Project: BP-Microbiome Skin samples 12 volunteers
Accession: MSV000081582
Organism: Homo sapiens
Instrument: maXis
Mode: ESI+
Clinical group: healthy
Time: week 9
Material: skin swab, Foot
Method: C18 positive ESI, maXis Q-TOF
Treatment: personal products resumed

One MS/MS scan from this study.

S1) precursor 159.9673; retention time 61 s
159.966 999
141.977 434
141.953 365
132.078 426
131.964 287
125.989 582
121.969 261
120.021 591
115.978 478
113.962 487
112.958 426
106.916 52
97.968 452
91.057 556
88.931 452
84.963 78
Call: Likely inorganic or metal-containing ion. A better scan would help confirm this.
